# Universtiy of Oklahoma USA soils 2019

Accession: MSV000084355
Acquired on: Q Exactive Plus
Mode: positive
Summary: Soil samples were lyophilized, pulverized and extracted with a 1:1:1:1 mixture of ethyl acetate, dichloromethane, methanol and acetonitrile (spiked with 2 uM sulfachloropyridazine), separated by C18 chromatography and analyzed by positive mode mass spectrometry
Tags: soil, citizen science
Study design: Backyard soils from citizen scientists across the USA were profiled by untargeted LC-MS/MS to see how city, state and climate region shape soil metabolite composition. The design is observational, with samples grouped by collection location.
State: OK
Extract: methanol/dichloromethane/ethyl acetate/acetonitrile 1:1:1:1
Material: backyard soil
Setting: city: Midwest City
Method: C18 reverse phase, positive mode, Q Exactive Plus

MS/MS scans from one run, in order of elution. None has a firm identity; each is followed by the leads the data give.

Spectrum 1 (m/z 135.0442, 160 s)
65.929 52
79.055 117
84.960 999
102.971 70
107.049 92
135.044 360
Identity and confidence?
Tentative composition C8H7O2+.

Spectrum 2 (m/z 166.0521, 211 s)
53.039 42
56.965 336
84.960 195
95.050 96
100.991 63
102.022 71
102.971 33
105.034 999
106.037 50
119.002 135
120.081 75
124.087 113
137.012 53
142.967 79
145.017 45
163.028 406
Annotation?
Formula: undetermined. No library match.

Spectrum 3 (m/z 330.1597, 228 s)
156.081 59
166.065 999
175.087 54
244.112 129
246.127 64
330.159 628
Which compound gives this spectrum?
Ranked ion formulas (unconfirmed): C21H20N3O+, score 0.83. Top candidate: [M+H]+ of C21H19N3O. If C21H20N3O+: fragment formulas: 246.127 C18H16N+, 244.112 C18H14N+, 175.087 C10H11N2O+, 166.065 C12H8N+, 156.081 C11H10N+. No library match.

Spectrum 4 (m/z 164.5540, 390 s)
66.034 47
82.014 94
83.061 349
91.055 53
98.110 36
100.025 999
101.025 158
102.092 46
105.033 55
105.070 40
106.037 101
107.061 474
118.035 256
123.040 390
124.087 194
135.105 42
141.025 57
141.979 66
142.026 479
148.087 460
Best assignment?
Formula: undetermined. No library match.

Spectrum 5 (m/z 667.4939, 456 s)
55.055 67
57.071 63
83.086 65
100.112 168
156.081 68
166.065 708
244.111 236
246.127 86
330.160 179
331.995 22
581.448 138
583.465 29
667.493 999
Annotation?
Fragments with one fitting formula: 156.081 C11H10N+, 100.112 C6H14N+, 83.086 C6H11+, 57.071 C4H9+, 55.055 C4H7+. Formula: undetermined. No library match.

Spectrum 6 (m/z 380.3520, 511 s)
55.055 97 C4H7+
57.071 40 C4H9+
67.055 75 C5H7+
79.055 96 C6H7+
81.070 243 C6H9+
95.086 31
107.086 272 C8H11+
124.112 999 C8H14N+
125.096 460 C8H13O+
142.123 985 C8H16NO+
380.352 519 C24H46NO2+ precursor
Which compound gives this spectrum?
Ion C24H46NO2+, likely [M+H]+ of C24H45NO2; structure open. (p = 0.82)

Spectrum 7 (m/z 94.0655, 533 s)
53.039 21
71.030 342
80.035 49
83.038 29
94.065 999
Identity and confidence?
Tentative composition C6H8N+. May be an in-source fragment.

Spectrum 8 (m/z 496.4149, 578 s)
67.055 45 C5H7+
70.066 295 C4H8N+
91.055 306 C7H7+
117.070 149 C9H9+
141.070 56 C11H9+
165.070 31
167.085 204 C13H11+
169.101 101 C13H13+
195.117 999 C15H15+
212.143 273 C15H18N+
213.127 111 C15H17O+
230.154 155 C15H20NO+
Identity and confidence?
Tentative composition C33H54NO2+. (p = 0.63)
